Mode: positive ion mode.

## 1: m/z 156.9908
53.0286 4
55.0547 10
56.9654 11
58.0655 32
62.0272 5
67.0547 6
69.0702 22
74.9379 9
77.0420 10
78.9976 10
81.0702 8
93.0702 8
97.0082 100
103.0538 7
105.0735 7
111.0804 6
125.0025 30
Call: Formula: undetermined. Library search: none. RT = 1331 s

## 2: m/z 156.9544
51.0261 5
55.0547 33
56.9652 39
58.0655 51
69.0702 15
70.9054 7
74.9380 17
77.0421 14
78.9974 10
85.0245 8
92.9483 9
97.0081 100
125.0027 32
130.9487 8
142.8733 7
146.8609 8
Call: Formula: undetermined. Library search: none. RT = 1333 s

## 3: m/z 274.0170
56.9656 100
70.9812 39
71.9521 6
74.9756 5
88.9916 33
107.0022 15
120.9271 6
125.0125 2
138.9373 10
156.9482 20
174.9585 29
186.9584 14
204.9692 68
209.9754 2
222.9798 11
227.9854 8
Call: Reads as inorganic or metal-containing ion. (p = 0.80). RT = 1335 s

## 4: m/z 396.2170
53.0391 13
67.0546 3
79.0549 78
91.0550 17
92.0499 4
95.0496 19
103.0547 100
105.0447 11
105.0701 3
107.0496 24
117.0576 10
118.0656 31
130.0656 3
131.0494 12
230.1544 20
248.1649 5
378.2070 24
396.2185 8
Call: Likely formula C24H29NO4 ([M+H]+, ion C24H30NO4+). (p = 0.87). RT = 1335 s.
Peaks:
396.2185 C24H30NO4+ (precursor)
378.2070 C24H28NO3+ (H2O lost)
248.1649 C15H22NO2+
230.1544 C15H20NO+
131.0494 C9H7O+
118.0656 C8H8N+
107.0496 C7H7O+
103.0547 C8H7+
95.0496 C6H7O+
92.0499 C6H6N+
91.0550 C7H7+
79.0549 C6H7+
53.0391 C4H5+

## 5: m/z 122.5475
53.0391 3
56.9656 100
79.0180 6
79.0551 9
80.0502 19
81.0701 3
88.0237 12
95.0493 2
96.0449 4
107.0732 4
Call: Formula: undetermined. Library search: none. RT = 1335 s

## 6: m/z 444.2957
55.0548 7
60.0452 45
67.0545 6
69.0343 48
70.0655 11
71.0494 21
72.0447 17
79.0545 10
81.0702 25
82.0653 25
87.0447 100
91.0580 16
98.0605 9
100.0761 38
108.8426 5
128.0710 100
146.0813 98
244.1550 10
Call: Tentative composition C23H42NO7+. (p = 0.69). RT = 1336 s.
Peaks:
244.1550 C12H22NO4+
146.0813 C6H12NO3+
128.0710 C6H10NO2+
100.0761 C5H10NO+
98.0605 C5H8NO+
87.0447 C4H7O2+
82.0653 C5H8N+
81.0702 C6H9+
79.0545 C6H7+
72.0447 C3H6NO+
71.0494 C4H7O+
70.0655 C4H8N+
69.0343 C4H5O+
67.0545 C5H7+
60.0452 C2H6NO+
55.0548 C4H7+

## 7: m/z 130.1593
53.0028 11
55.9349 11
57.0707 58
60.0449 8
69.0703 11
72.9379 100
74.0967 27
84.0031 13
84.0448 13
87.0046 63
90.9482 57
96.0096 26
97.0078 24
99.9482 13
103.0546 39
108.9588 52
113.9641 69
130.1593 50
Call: Tentative composition C8H20N+. The call may need more than this one scan. Much of the strong signal is not assigned to this ion. RT = 1340 s

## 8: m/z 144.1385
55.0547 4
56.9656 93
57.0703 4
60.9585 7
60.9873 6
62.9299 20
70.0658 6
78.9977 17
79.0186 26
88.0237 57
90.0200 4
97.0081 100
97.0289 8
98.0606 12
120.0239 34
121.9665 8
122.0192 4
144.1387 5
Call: Tentative composition C8H18NO+. Much of the strong signal is not assigned to this ion. RT = 1341 s

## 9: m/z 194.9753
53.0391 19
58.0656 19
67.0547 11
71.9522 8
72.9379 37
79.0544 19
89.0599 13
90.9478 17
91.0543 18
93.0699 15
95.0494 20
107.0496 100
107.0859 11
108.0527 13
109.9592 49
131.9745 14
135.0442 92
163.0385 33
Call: Formula: undetermined. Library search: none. RT = 1345 s

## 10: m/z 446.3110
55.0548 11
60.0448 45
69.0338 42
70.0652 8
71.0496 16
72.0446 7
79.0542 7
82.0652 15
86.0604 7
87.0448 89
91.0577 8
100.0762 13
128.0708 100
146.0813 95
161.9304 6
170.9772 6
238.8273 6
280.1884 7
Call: By mass alone: 146.0813 C6H12NO3+, 128.0708 C6H10NO2+, 100.0762 C5H10NO+, 86.0604 C4H8NO+, 82.0652 C5H8N+, 79.0542 C6H7+, 72.0446 C3H6NO+, 71.0496 C4H7O+, 70.0652 C4H8N+, 69.0338 C4H5O+, 60.0448 C2H6NO+, 55.0548 C4H7+. Formula: undetermined. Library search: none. RT = 1348 s

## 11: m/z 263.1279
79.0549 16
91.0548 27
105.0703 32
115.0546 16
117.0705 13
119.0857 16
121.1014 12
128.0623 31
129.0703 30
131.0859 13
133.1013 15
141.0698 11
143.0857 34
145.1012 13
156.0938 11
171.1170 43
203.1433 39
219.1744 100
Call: Likely formula C15H18O4 ([M+H]+, ion C15H19O4+). (p = 0.92). RT = 1348 s.
Peaks:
171.1170 C13H15+ (C2H4O4 lost)
156.0938 C12H12+•
145.1012 C11H13+
143.0857 C11H11+
141.0698 C11H9+
133.1013 C10H13+
131.0859 C10H11+
129.0703 C10H9+
128.0623 C10H8+•
121.1014 C9H13+
119.0857 C9H11+
117.0705 C9H9+
115.0546 C9H7+
105.0703 C8H9+
91.0548 C7H7+
79.0549 C6H7+

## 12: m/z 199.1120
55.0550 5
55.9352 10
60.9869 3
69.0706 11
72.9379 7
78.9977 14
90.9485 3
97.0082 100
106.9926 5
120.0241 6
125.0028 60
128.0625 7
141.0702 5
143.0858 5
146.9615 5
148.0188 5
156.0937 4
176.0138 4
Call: The ion is C14H15O+. Another ion of the same compound would help confirm this. Much of the strong signal is not assigned to this ion. RT = 1349 s

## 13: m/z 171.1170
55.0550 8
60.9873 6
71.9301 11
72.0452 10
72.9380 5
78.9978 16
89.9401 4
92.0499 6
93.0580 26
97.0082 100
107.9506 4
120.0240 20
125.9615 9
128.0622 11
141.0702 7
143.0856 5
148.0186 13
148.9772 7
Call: The ion is C13H15+. Possibly formed in the source. Much of the strong signal is not assigned to this ion. RT = 1349 s

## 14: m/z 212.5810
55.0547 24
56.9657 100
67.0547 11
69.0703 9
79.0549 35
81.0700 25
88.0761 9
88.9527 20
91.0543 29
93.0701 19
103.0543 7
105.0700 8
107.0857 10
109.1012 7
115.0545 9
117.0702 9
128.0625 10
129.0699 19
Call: Formula: undetermined. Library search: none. RT = 1349 s

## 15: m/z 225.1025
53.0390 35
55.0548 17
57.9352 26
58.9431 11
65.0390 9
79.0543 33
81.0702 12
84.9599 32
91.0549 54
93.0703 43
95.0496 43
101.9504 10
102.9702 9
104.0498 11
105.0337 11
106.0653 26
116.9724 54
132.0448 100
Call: Tentative composition C14H13N2O+. (p = 0.81). RT = 1349 s.
Peaks:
132.0448 C8H6NO+ (C6H7N lost)
106.0653 C7H8N+
105.0337 C7H5O+
104.0498 C7H6N+
95.0496 C6H7O+
93.0703 C7H9+
91.0549 C7H7+
81.0702 C6H9+
79.0543 C6H7+
65.0390 C5H5+
55.0548 C4H7+
53.0390 C4H5+

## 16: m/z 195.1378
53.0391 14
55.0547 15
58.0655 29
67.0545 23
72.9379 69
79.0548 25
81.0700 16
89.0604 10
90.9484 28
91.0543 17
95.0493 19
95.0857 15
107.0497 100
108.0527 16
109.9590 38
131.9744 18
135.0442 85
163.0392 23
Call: Likely formula C12H18O2 ([M+H]+, ion C12H19O2+). Much of the strong signal is not assigned to this ion. RT = 1351 s

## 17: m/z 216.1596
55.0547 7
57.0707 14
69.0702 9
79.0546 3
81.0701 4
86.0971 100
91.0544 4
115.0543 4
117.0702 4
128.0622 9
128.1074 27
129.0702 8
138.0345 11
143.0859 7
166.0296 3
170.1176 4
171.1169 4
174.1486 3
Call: [M+H]+ of C11H21NO3, probably Ethyl 3-(N-butylacetamido)propionate, CCCCN(CCC(=O)OCC)C(C)=O. Class: Carboxylic acids and derivatives. This scan alone may not settle the call. (p = 0.78). RT = 1351 s.
Possible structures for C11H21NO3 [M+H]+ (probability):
Ethyl 3-(N-butylacetamido)propionate, CCCCN(CCC(=O)OCC)C(C)=O (0.78)
other (0.22)
Peaks:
170.1176 C9H16NO2+ (C2H6O lost)
128.1074 C7H14NO+ (piece *CN(CCCC)C(C)=O)
115.0543 C9H7+
91.0544 C7H7+
86.0971 C5H12N+
69.0702 C5H9+
57.0707 C4H9+ (piece *CCCC)
55.0547 C4H7+

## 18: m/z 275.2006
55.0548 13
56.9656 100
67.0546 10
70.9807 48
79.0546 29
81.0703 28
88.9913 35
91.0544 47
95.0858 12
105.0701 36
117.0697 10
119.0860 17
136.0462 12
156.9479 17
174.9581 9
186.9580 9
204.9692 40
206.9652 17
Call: Tentative composition C18H27O2+. Much of the strong signal is not assigned to this ion. RT = 1352 s

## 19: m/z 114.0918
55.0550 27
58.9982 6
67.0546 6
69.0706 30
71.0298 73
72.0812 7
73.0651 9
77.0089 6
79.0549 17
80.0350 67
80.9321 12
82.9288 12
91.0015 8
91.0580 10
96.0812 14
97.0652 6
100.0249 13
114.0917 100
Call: Likely formula C6H11NO ([M+H]+, ion C6H12NO+). RT = 1352 s

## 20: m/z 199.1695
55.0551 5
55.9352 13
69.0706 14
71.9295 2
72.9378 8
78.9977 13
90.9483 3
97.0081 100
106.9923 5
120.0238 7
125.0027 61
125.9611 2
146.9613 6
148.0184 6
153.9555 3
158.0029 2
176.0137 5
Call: Tentative composition C12H23O2+. The call may need more than this one scan. Much of the strong signal is not assigned to this ion. RT = 1353 s

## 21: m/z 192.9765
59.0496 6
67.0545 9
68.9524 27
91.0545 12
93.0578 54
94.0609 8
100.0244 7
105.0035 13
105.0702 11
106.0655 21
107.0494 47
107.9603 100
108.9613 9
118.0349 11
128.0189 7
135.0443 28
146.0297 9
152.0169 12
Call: Formula: undetermined. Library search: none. RT = 1353 s

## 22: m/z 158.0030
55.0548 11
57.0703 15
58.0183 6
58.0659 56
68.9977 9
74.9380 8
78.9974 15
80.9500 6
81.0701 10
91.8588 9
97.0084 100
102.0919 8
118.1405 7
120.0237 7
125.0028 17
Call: Formula: undetermined. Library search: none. RT = 1353 s

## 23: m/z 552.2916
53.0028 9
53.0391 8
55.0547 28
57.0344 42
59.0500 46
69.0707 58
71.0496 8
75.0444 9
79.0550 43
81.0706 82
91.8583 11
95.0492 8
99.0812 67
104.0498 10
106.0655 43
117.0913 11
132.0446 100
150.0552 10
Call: By mass alone: 117.0913 C6H13O2+, 106.0655 C7H8N+, 104.0498 C7H6N+, 99.0812 C6H11O+, 95.0492 C6H7O+, 81.0706 C6H9+, 75.0444 C3H7O2+, 71.0496 C4H7O+, 55.0547 C4H7+, 53.0391 C4H5+. Tentative formulas, best first: C27H42N3O9+, score 0.22. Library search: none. RT = 1353 s

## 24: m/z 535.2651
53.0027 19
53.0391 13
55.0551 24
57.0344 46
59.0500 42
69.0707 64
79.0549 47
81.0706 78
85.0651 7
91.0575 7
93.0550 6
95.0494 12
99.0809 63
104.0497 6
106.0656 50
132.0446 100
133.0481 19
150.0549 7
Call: By mass alone: 106.0656 C7H8N+, 104.0497 C7H6N+, 99.0809 C6H11O+, 95.0494 C6H7O+, 93.0550 C3H9O3+, 85.0651 C5H9O+, 79.0549 C6H7+, 53.0391 C4H5+. Formula: undetermined. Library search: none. RT = 1353 s

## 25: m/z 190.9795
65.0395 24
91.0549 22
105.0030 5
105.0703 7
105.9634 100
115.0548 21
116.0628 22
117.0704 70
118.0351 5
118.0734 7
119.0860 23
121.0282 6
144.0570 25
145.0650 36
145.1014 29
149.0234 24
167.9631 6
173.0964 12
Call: Formula: undetermined. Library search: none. RT = 1354 s

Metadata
Mass spectrometer: Thermo-Fisher Q-Orbitrap MS/MS
Preparation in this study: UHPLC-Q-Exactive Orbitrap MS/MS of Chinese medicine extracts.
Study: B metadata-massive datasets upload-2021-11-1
